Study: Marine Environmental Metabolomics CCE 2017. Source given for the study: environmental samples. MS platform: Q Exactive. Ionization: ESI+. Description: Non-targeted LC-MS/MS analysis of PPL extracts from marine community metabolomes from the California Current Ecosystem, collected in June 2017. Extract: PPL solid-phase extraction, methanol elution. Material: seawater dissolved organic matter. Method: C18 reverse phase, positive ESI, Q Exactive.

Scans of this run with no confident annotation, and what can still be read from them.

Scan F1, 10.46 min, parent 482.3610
86.0966:10[C5H12N+] 104.1071:100[C5H14NO+] 125.0001:7[C2H6O4P+] 184.0736:14[C5H15NO4P+] 482.3607:20[precursor]
Best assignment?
Likely the lipid LPC O-16:0 (C24H52NO6P, [M+H]+). (p = 0.84)

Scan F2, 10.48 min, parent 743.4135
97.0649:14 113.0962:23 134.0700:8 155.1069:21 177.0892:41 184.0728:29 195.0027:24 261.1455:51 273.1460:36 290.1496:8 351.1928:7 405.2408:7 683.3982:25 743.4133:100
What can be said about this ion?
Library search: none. No formula scored well. By mass alone: 155.1069 C9H15O2+, 113.0962 C7H13O+, 97.0649 C6H9O+.

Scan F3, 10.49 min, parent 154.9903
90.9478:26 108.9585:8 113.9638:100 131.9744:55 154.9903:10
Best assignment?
Reads as inorganic or metal-containing ion. (p = 0.80)

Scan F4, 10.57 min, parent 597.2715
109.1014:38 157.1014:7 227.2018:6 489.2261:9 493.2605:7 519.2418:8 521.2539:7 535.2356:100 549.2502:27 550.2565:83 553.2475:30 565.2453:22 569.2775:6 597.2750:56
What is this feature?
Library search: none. Ranked ion formulas (unconfirmed): C34H37N4O6+ (score 0.09, explains 91%). Losses from the precursor: CH4O to 565.2453. By mass alone: 157.1014 C12H13+, 109.1014 C8H13+.

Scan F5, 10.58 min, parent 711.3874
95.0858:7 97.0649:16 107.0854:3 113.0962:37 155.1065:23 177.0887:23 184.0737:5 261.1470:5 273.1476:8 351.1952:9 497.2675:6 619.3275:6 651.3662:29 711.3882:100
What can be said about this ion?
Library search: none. Ranked ion formulas (unconfirmed): C42H56NaO8+ (score 0.15, explains 92%). Losses from the precursor: C2H4O2 to 651.3662. By mass alone: 155.1065 C9H15O2+, 113.0962 C7H13O+, 107.0854 C8H11+, 97.0649 C6H9O+, 95.0858 C7H11+.

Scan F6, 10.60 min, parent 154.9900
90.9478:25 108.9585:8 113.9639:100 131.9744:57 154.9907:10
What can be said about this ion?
Reads as inorganic or metal-containing ion. (p = 0.80)

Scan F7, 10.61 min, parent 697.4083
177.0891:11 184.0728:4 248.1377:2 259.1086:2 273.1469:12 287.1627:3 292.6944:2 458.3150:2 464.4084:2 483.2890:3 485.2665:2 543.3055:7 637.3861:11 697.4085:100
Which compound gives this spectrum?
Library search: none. No formula scored well. Losses from the precursor: C2H4O2 to 637.3861.

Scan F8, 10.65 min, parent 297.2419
79.0547:8[C6H7+] 81.0700:51[C6H9+] 83.0857:11[C6H11+] 93.0699:21[C7H9+] 95.0857:51[C7H11+] 97.1014:9[C7H13+] 109.1014:36[C8H13+] 121.1013:18[C9H13+] 135.1171:9[C10H15+] 153.1273:8[C10H17O+] 183.1383:48[C11H19O2+] 205.1225:100 251.2374:30[C17H31O+ (loss of CH2O2)] 279.2313:48[C18H31O2+ (loss of H2O)]
Best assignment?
Tentative composition C18H33O3+. This scan alone may not settle the call. (p = 0.84)

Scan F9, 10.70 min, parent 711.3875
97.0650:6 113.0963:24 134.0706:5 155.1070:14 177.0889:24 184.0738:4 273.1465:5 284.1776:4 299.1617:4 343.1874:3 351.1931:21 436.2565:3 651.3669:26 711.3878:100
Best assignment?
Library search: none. No formula scored well. Losses from the precursor: C2H4O2 to 651.3669. By mass alone: 155.1070 C9H15O2+, 113.0963 C7H13O+, 97.0650 C6H9O+.

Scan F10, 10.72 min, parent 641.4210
105.0701:42[C8H9+] 107.0857:58[C8H11+] 119.0857:61[C9H11+] 121.1011:60[C9H13+] 133.1013:52[C10H13+] 145.1014:47[C11H13+] 149.0963:39[C10H13O+] 157.1015:72[C12H13+] 159.1171:46[C12H15+] 165.0912:56[C10H13O2+] 171.1168:40[C13H15+] 221.1540:64[C14H21O2+] 549.3578:95[C35H49O5+ (loss of C7H8)] 641.4168:100[precursor]
Annotation?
Ion formula C42H57O5+; adduct and structure open. Likely class: Prenol lipids. (p = 0.95).
Ranked candidates for C42H58O6 [M+H-H2O]+: 0.23 Fucoxanthin, CC(=O)OC1CC(C)(C)C(=C=CC(C)=CC=CC(C)=CC=CC=C(C)C=CC=C(C)C(=O)CC23OC2(C)CC(O)CC3(C)C)C(C)(O)C1; 0.77 other

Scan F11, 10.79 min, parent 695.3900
83.0857:6[C6H11+] 93.0701:6[C7H9+] 95.0857:3[C7H11+] 97.0650:3[C6H9O+] 107.0855:3[C8H11+] 109.1012:3[C8H13+] 113.0964:5[C7H13O+] 131.0858:4[C10H11+] 155.1069:6[C9H15O2+] 177.0890:3[C9H14NaO2+] 577.3290:14[C37H46NaO4+] 635.3711:20[C40H52NaO5+ (loss of C2H4O2)] 637.3511:16 695.3928:100[precursor]
What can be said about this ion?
Tentative composition C42H56NaO7+. This scan alone may not settle the call. (p = 0.67)

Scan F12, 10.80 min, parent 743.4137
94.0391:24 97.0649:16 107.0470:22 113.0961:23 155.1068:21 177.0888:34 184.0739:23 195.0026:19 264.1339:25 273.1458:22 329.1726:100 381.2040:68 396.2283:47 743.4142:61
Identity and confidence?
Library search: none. No formula scored well. By mass alone: 155.1068 C9H15O2+, 113.0961 C7H13O+, 97.0649 C6H9O+.

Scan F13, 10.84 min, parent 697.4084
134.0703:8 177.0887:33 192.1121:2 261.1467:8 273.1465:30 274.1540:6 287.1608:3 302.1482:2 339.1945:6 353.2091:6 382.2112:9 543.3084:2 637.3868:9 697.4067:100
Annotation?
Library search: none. Ranked ion formulas (unconfirmed): C42H58NaO7+ (score 0.15, explains 90%). Losses from the precursor: C2H4O2 to 637.3868.

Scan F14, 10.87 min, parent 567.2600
140.0686:2 239.1553:2[C16H19N2+] 438.2073:4[C29H28NO3+] 465.2315:4[C31H31NO3+•] 476.2201:26[C27H30N3O5+ (loss of C6H5N)] 480.2518:4[C30H32N4O2+•] 505.2629:4 521.2581:4 523.2739:13 524.2432:22 534.2646:14 549.2510:31[C33H33N4O4+ (loss of H2O)] 550.2587:9[C33H34N4O4+•] 567.2612:100[precursor]
What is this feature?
Ion C33H35N4O5+, likely [M+H]+ of C33H34N4O5; structure open. Likely class: Tetrapyrroles and derivatives. (p = 0.86)

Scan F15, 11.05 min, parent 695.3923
95.0856:14[C7H11+] 97.0649:28[C6H9O+] 113.0961:62[C7H13O+] 134.0702:3 155.1068:37[C9H15O2+] 177.0887:14[C9H14NaO2+] 261.1452:4 311.1614:4[C18H24NaO3+] 351.1932:5[C21H28NaO3+] 481.2719:7[C31H38NaO3+] 543.3091:5 603.3306:8 635.3716:39[C40H52NaO5+ (loss of C2H4O2)] 695.3925:100[precursor]
What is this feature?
Ion C42H56NaO7+, likely [M+Na]+ of C42H56O7; structure open. (p = 0.82)

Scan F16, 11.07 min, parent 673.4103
95.0856:12[C7H11+] 97.0649:22[C6H9O+] 113.0962:49[C7H13O+] 155.1069:100[C9H15O2+]
What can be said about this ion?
Tentative composition C42H57O7+. This ion alone may not settle the call. (p = 0.81)

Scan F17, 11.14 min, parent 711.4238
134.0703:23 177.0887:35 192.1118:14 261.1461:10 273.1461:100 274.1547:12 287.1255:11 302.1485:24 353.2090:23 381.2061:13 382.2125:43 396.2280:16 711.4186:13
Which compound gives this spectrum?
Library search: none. Ranked ion formulas (unconfirmed): C43H60NaO7+ (score 0.21, explains 93%).

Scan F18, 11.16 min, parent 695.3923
95.0858:4[C7H11+] 97.0650:13[C6H9O+] 113.0961:26[C7H13O+] 134.0702:4 155.1068:15[C9H15O2+] 177.0895:16[C9H14NaO2+] 261.1457:4[C14H22NaO3+] 283.0517:3 311.1608:3 342.2231:3 431.4781:3 543.3109:4[C35H43O5+] 635.3724:32[C40H52NaO5+ (loss of C2H4O2)] 695.3919:100[precursor]
What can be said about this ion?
Ion C42H56NaO7+, likely [M+Na]+ of C42H56O7; structure open. (p = 0.80)

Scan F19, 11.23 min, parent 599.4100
95.0856:15[C7H11+] 97.0649:27[C6H9O+] 113.0962:57[C7H13O+] 119.0857:4[C9H11+] 155.1069:100[C9H15O2+] 167.1069:6[C10H15O2+]
What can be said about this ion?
Tentative composition C40H55O4+. (p = 0.67)

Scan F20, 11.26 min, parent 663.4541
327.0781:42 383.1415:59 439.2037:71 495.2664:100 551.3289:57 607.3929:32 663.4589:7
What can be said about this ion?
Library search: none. Ranked ion formulas (unconfirmed): C42H64O4P+ (score 0.71, explains 91%). If right, neutral C42H63O4P, [M+H]+. Under C42H64O4P+: peaks explained: 607.3929 C38H56O4P+, 551.3289 C34H48O4P+, 495.2664 C30H40O4P+, 439.2037 C26H32O4P+, 383.1415 C22H24O4P+, 327.0781 C18H16O4P+. Losses from the precursor: C4H8 to 607.3929.

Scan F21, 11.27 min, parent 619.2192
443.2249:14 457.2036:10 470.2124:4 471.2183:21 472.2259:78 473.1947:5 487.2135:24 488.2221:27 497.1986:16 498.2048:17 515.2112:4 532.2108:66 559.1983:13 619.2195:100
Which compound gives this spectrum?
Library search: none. Ranked ion formulas (unconfirmed): C35H31N4O7+ (score 0.10, explains 92%). Losses from the precursor: C2H4O2 to 559.1983.

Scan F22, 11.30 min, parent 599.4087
95.0857:16[C7H11+] 97.0649:23[C6H9O+] 105.0699:8[C8H9+] 107.0857:8[C8H11+] 109.1014:31[C8H13+] 113.0963:47[C7H13O+] 119.0858:11[C9H11+] 121.1016:12[C9H13+] 145.1019:7[C11H13+] 147.0805:8[C10H11O+] 155.1069:100[C9H15O2+] 157.1013:6[C12H13+] 167.1074:7[C10H15O2+] 447.3469:6[C28H47O4+]
Annotation?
Tentative composition C40H55O4+. (p = 0.67)

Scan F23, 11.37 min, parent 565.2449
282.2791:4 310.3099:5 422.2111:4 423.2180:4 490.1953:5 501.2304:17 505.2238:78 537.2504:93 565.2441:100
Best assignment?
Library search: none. No formula scored well. Losses from the precursor: CO to 537.2504, C2H4O2 to 505.2238.

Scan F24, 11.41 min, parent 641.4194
93.0700:32[C7H9+] 95.0856:30[C7H11+] 97.0649:37[C6H9O+] 109.1013:28[C8H13+] 113.0962:52[C7H13O+] 119.0857:42[C9H11+] 133.1013:28[C10H13+] 135.0806:22[C9H11O+] 143.0857:23[C11H11+] 145.1014:24[C11H13+] 147.0806:42[C10H11O+] 155.1068:100[C9H15O2+] 157.1015:28[C12H13+] 199.1483:25[C15H19+]
Best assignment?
Ion C42H57O5+, likely [M+H]+ of C42H56O5; structure open. Likely class: Prenol lipids. (p = 0.86).
Ranked candidates: 0.48 Crassostreaxanthin A acetate, CC(=O)CC1CC(C)C(C)(CC(=O)C(C)=CC=CC(C)=CC=CC=C(C)C=CC=C(C)C#CC2=C(C)CC(OC(C)=O)CC2(C)C)O1 as [M+H]+; 0.05 Fucoxanthin, CC(=O)OC1CC(C)(C)C(=C=CC(C)=CC=CC(C)=CC=CC=C(C)C=CC=C(C)C(=O)CC23OC2(C)CC(O)CC3(C)C)C(C)(O)C1 as [M+H-H2O]+; 0.03 CC(=O)CC(O)CC(C)=C(C)CC(=O)C(C)=CC=CC(C)=CC=CC=C(C)C=CC=C(C)C#CC1=C(C)CC(OC(C)=O)CC1(C)C as [M+H]+; 0.44 other

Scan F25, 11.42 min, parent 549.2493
448.2258:3[C29H28N4O+•] 475.2181:1 476.2151:1 477.2675:11 489.2294:2[C31H29N4O2+ (loss of C2H4O2)] 490.2388:2 503.2455:6[C32H31N4O2+ (loss of CH2O2)] 504.2530:5[C32H32N4O2+•] 505.2606:13[C32H33N4O2+ (loss of CO2)] 506.2326:2 521.2546:7[C32H33N4O3+ (loss of CO)] 531.2415:2 532.2478:1[C33H32N4O3+•] 549.2501:100[precursor]
Best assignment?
Ion C33H33N4O4+, likely [M+H]+ of C33H32N4O4; structure open. Likely class: Tetrapyrroles and derivatives. (p = 0.87).
Ranked candidates for C33H32N4O4 [M+H]+: 0.14 CCC1=C(C)C2=NC1=CC1=NC3=C4C5=NC(=CC6=NC(=C2)C(CC)=C6C)C(C)C5CCC(=O)C4(O)OC(=O)C3=C1C (in silico); 0.86 other

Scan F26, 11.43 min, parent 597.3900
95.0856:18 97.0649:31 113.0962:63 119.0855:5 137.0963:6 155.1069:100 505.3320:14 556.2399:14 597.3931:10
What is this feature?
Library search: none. No formula scored well. By mass alone: 155.1069 C9H15O2+, 137.0963 C9H13O+, 119.0855 C9H11+, 113.0962 C7H13O+, 97.0649 C6H9O+, 95.0856 C7H11+.

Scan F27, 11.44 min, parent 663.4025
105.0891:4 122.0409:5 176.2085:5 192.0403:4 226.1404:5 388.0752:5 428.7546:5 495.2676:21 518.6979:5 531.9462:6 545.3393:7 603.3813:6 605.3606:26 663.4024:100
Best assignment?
Tentative composition C42H56NaO5+. This scan alone may not settle the call.

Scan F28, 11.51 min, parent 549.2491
421.2387:2 447.1761:1 448.2246:2 461.1963:7[C29H25N4O2+ (loss of C4H8O2)] 476.2207:25 477.2660:6[C31H33N4O+ (loss of C2O3)] 488.2201:3 489.2299:1[C31H29N4O2+ (loss of C2H4O2)] 493.2632:2 503.2445:34[C32H31N4O2+ (loss of CH2O2)] 521.2550:33[C32H33N4O3+ (loss of CO)] 549.2500:100[precursor]
Annotation?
Ion C33H33N4O4+, likely [M+H]+ of C33H32N4O4; structure open. Likely class: Tetrapyrroles and derivatives. This scan alone may not settle the call. (p = 0.83).
Ranked candidates for C33H32N4O4 [M+H]+: 0.12 CCC1=C(C)C2=NC1=CC1=NC3=C4C5=NC(=CC6=NC(=C2)C(CC)=C6C)C(C)C5CCC(=O)C4(O)OC(=O)C3=C1C (in silico); 0.88 other

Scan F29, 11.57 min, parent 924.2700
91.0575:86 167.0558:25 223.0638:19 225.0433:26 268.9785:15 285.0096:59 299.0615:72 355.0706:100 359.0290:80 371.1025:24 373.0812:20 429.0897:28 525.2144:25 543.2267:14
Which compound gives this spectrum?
Reads as siloxane background ion. (p = 0.95)
